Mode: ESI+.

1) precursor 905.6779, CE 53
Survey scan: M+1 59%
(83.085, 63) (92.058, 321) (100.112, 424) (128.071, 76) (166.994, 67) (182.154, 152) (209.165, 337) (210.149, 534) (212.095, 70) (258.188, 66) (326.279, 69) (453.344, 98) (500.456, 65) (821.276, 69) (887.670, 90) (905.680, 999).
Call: C48H89N8O8+; most likely C48H88N8O8 as [M+H]+. No structure assigned. tR 27.4 min.
Ranked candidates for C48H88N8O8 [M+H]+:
O=C1CCCCC(=O)NCCCCCCNC(=O)CCCCC(=O)NCCCCCCNC(=O)CCCCC(=O)NCCCCCCNC(=O)CCCCC(=O)NCCCCCCN1: 43%
none of these: 57%
Annotated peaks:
83.085 C6H11+
100.112 C6H14N+
128.071 C6H10NO2+
166.994 C2H3N2O7+
182.154 C11H20NO+
209.165 C12H21N2O+
210.149 C12H20NO2+
212.095 C13H12N2O+•
887.670 C48H87N8O7+ (loss of H2O)
905.680 C48H89N8O8+ (precursor)

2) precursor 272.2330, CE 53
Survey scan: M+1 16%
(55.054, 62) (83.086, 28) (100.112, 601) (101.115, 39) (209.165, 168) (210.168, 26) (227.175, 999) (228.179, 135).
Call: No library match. Formula candidates: C14H30N3O2+ 0.88. Top candidate: [M+H]+ of C14H29N3O2. If C14H30N3O2+: fragments: 227.175 C12H23N2O2+, 209.165 C12H21N2O+, 100.112 C6H14N+, 55.054 C4H7+. Mass differences fit C2H7N to 227.175. tR 27.5 min.

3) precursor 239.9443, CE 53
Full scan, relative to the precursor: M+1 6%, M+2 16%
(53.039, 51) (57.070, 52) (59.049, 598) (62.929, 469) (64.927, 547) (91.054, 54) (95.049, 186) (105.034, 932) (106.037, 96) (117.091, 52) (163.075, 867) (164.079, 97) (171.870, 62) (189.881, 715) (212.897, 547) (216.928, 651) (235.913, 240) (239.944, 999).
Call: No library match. No confident formula. tR 27.4 min.

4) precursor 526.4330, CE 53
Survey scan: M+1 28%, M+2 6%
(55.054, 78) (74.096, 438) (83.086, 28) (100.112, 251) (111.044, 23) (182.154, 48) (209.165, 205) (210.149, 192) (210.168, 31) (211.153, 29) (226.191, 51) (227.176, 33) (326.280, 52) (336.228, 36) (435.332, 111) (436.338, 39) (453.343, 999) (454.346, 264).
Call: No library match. No confident formula. Fragments with one fitting formula: 100.112 C6H14N+, 74.096 C4H12N+, 55.054 C4H7+. tR 27.5 min.

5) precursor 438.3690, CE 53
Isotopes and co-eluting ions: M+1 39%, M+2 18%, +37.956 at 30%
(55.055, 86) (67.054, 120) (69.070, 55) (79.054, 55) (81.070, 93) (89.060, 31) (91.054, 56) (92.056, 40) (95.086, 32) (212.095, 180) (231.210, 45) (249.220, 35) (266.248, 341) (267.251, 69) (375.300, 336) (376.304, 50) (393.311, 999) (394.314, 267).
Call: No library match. Formula candidates: C25H48N3O3+ 0.57. Top candidate: [M+H]+ of C25H47N3O3. If C25H48N3O3+: peaks explained: 393.311 C23H41N2O3+, 375.300 C23H39N2O2+, 266.248 C17H32NO+, 231.210 C17H27+, 91.054 C7H7+, 81.070 C6H9+, 79.054 C6H7+, 69.070 C5H9+, 67.054 C5H7+, 55.055 C4H7+. Mass differences fit C2H7N to 393.311. tR 27.5 min.

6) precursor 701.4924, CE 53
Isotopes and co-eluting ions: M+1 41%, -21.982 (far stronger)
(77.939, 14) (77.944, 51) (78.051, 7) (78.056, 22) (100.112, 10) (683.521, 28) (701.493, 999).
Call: Ion formula probably C36H66N6NaO6+. Another ion of the same compound would help confirm this. tR 27.5 min.

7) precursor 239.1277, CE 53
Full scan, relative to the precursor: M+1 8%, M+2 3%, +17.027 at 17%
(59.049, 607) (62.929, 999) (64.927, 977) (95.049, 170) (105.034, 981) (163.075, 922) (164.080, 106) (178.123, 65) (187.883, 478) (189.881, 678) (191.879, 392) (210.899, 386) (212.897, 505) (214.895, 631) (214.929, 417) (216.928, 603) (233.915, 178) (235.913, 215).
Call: Ion formula probably C13H19O4+. Some main peaks are unassigned, so the spectrum may be mixed. tR 27.4 min.

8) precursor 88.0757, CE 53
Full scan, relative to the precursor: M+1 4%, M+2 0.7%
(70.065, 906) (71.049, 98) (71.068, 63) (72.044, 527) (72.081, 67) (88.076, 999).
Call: The ion is C4H10NO+. This scan alone may not settle the call. tR 27.4 min.
Annotated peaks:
70.065 C4H8N+ (loss of H2O)
71.049 C4H7O+ (loss of NH3)
72.044 C3H6NO+ (loss of CH4)
88.076 C4H10NO+ (precursor)

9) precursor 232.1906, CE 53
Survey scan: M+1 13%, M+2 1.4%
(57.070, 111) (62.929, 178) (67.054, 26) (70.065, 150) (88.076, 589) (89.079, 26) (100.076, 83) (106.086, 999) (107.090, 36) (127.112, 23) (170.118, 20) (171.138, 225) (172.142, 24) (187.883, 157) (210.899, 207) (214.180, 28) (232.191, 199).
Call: Likely N,N-bis(2-hydroxyethyl)octanamide, CCCCCCCC(=O)N(CCO)CCO (C12H25NO3, [M+H]+). tR 27.4 min.
Ranked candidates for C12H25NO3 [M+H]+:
N,N-bis(2-hydroxyethyl)octanamide, CCCCCCCC(=O)N(CCO)CCO: 75%
none of these: 25%
Annotated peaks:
57.070 C4H9+ (piece *CCCC)
70.065 C4H8N+
88.076 C4H10NO+
100.076 C5H10NO+
106.086 C4H12NO2+ (piece *N(CCO)CCO)
171.138 C10H19O2+ (loss of C2H7NO)
232.191 C12H26NO3+ (precursor)

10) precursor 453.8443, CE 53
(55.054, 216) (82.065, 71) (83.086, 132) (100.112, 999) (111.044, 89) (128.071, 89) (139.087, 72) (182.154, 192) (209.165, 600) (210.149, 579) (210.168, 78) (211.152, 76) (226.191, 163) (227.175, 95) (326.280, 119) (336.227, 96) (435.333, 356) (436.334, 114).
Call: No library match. No confident formula. Fragments with one fitting formula: 139.087 C7H11N2O+, 128.071 C6H10NO2+, 111.044 C6H7O2+, 100.112 C6H14N+, 83.086 C6H11+, 82.065 C5H8N+, 55.054 C4H7+. The spectrum may be mixed. tR 27.4 min.

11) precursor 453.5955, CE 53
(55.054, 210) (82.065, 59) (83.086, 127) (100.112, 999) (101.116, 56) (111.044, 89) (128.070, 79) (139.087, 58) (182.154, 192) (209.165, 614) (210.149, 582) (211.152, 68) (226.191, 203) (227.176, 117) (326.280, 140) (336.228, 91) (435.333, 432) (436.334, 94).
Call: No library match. No confident formula. Fragments with one fitting formula: 139.087 C7H11N2O+, 128.070 C6H10NO2+, 111.044 C6H7O2+, 100.112 C6H14N+, 83.086 C6H11+, 82.065 C5H8N+, 55.054 C4H7+. The spectrum may be mixed. tR 27.4 min.

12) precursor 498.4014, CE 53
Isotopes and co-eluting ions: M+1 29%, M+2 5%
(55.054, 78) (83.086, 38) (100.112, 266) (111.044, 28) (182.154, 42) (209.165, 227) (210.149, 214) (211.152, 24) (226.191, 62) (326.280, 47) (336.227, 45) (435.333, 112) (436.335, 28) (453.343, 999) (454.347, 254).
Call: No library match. No confident formula. Mass differences fit C2H7N to 453.343. Fragments with one fitting formula: 100.112 C6H14N+, 55.054 C4H7+. tR 27.5 min.

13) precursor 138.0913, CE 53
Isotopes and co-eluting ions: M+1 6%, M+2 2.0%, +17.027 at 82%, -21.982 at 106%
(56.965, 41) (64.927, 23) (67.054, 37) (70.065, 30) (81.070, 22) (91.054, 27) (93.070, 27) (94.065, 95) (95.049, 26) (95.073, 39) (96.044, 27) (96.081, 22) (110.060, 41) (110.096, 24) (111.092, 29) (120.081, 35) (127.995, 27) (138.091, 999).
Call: Ion formula probably C8H12NO+. tR 27.4 min.
Annotated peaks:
67.054 C5H7+ (loss of C3H5NO)
70.065 C4H8N+ (loss of C4H4O)
81.070 C6H9+ (loss of C2H3NO)
91.054 C7H7+ (loss of CH5NO)
93.070 C7H9+ (loss of CH3NO)
94.065 C6H8N+ (loss of C2H4O)
95.049 C6H7O+ (loss of C2H5N)
96.044 C5H6NO+ (loss of C3H6)
96.081 C6H10N+ (loss of C2H2O)
110.060 C6H8NO+ (loss of C2H4)
110.096 C7H12N+ (loss of CO)
120.081 C8H10N+ (loss of H2O)
138.091 C8H12NO+ (precursor)

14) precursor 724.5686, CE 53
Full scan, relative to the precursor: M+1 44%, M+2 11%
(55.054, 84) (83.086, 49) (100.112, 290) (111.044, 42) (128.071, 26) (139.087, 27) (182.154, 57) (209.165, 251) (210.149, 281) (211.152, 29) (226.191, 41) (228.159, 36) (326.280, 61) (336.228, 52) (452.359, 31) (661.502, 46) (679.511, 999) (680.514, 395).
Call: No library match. No confident formula. Mass differences fit C2H7N to 679.511. Fragments with one fitting formula: 100.112 C6H14N+, 55.054 C4H7+. tR 27.5 min.

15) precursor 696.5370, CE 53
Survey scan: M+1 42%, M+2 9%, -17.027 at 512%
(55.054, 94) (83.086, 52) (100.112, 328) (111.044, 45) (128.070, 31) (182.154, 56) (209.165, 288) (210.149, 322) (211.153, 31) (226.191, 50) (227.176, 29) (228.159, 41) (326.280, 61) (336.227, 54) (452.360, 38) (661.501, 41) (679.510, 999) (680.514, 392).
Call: [M+NH4]+ of C36H66N6O6; a weak lead is O=C1CCCCC(=O)NCCCCCCNC(=O)CCCCC(=O)NCCCCCCNC(=O)CCCCC(=O)NCCCCCCN1 or something close to it. tR 27.5 min.
Ranked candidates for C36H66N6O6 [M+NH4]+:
O=C1CCCCC(=O)NCCCCCCNC(=O)CCCCC(=O)NCCCCCCNC(=O)CCCCC(=O)NCCCCCCN1: 36%
none of these: 64%
Annotated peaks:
55.054 C4H7+
83.086 C6H11+
100.112 C6H14N+
111.044 C6H7O2+
182.154 C11H20NO+
209.165 C12H21N2O+
210.149 C12H20NO2+
226.191 C12H24N3O+
228.159 C12H22NO3+
326.280 C18H36N3O2+
661.501 C36H65N6O5+ (loss of H2O + NH3)
679.510 C36H67N6O6+ (loss of NH3)

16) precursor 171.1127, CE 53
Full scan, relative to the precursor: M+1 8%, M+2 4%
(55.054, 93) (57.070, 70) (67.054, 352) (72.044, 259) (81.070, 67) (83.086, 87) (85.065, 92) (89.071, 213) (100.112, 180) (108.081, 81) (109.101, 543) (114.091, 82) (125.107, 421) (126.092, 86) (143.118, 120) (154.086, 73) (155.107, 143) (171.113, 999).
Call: The ion is C8H15N2O2+. tR 27.5 min.
Annotated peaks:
55.054 C4H7+
57.070 C4H9+
67.054 C5H7+
72.044 C3H6NO+ (loss of C5H9NO)
81.070 C6H9+ (loss of C2H6N2O2)
83.086 C6H11+ (loss of C2H4N2O2)
85.065 C5H9O+ (loss of C3H6N2O)
89.071 C3H9N2O+ (loss of C5H6O)
100.112 C6H14N+ (loss of C2HNO2)
108.081 C7H10N+ (loss of CH5NO2)
114.091 C6H12NO+ (loss of C2H3NO)
125.107 C7H13N2+ (loss of CH2O2)
126.092 C7H12NO+ (loss of CH3NO)
143.118 C7H15N2O+ (loss of CO)
154.086 C8H12NO2+ (loss of NH3)
171.113 C8H15N2O2+ (precursor)

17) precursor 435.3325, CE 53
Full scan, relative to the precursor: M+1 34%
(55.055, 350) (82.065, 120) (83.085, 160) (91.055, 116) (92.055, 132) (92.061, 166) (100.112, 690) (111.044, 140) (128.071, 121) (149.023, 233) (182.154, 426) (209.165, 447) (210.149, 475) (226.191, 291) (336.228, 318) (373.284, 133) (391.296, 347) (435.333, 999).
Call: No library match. Formula candidates: C24H43N4O3+ 0.81. Top candidate: [M+H]+ of C24H42N4O3. If C24H43N4O3+: fragment formulas: 391.296 C23H39N2O3+, 373.284 C23H37N2O2+, 336.228 C18H30N3O3+, 226.191 C12H24N3O+, 210.149 C12H20NO2+, 209.165 C12H21N2O+, 182.154 C11H20NO+, 149.023 C8H5O3+, 128.071 C6H10NO2+, 111.044 C6H7O2+, 100.112 C6H14N+, 91.055 C7H7+, 83.085 C6H11+, 82.065 C5H8N+, 55.055 C4H7+. tR 27.5 min.

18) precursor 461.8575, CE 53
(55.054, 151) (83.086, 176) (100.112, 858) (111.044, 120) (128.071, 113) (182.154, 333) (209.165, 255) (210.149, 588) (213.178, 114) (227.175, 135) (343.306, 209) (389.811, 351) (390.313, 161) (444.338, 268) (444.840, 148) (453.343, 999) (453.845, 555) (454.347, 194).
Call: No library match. No confident formula. Fragments with one fitting formula: 128.071 C6H10NO2+, 111.044 C6H7O2+, 100.112 C6H14N+, 83.086 C6H11+, 55.054 C4H7+. The spectrum may be mixed. tR 27.5 min.

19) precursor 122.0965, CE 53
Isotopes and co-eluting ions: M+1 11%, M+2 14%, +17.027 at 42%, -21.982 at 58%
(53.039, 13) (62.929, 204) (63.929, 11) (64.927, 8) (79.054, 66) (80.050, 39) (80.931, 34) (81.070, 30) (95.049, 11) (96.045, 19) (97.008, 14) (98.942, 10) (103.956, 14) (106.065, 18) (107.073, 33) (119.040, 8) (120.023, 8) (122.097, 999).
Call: C8H12N+; most likely C8H11N as [M+H]+. No structure assigned. tR 27.6 min.

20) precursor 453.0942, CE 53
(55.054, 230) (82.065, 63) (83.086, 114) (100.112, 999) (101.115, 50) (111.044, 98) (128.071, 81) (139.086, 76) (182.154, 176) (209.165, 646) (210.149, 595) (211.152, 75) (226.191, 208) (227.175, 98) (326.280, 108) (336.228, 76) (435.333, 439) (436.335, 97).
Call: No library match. No confident formula. Fragments with one fitting formula: 139.086 C7H11N2O+, 128.071 C6H10NO2+, 111.044 C6H7O2+, 100.112 C6H14N+, 83.086 C6H11+, 82.065 C5H8N+, 55.054 C4H7+. The spectrum may be mixed. tR 27.5 min.

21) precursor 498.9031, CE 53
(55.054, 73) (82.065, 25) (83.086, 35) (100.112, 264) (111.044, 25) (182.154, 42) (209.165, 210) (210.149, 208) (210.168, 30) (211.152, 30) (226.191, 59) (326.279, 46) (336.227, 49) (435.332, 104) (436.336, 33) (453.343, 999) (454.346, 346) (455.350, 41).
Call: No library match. No confident formula. Fragments with one fitting formula: 100.112 C6H14N+, 55.054 C4H7+. The spectrum may be mixed. tR 27.5 min.

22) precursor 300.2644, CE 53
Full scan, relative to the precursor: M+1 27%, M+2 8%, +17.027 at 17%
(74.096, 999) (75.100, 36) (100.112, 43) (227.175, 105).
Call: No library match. Formula candidates: C16H34N3O2+ 0.81. Top candidate: [M+H]+ of C16H33N3O2. If C16H34N3O2+: fragments: 227.175 C12H23N2O2+, 100.112 C6H14N+, 74.096 C4H12N+. tR 27.5 min.

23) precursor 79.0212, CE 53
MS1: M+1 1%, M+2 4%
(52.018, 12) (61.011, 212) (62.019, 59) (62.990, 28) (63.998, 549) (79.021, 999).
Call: Likely Dimethyl sulfoxide, C[S+](C)[O-] or a close isomer (C2H6OS, [M+H]+). tR 27.3 min.
Ranked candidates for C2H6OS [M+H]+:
Dimethyl sulfoxide, C[S+](C)[O-]: 39%
none of these: 61%
Annotated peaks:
61.011 C2H5S+ (loss of H2O)
62.990 CH3OS+ (loss of CH4)
79.021 C2H7OS+ (precursor)

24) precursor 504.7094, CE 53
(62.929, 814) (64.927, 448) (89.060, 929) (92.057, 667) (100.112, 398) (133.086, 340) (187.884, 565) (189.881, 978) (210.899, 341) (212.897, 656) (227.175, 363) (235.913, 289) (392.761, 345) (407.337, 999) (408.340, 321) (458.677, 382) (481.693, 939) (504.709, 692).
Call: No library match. No confident formula. Fragments with one fitting formula: 133.086 C6H13O3+, 100.112 C6H14N+, 89.060 C4H9O2+. tR 27.4 min.

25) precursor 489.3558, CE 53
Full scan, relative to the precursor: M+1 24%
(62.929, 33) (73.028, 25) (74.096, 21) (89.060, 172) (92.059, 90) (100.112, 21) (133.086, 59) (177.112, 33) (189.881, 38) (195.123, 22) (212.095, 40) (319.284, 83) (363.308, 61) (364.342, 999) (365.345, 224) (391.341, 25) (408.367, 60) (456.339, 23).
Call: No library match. No confident formula. Fragments with one fitting formula: 133.086 C6H13O3+, 89.060 C4H9O2+. tR 27.6 min.

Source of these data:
Mass spectrometer: Thermo Q Exactive Orbitrap
Method: MS/MS positive mode
Run type: pooled QC
This injection: material: Cultured cells; chromatography: HILIC; SeQuant ZIC-pHILIC (150 x 4.2 mm, 5 um)
Title: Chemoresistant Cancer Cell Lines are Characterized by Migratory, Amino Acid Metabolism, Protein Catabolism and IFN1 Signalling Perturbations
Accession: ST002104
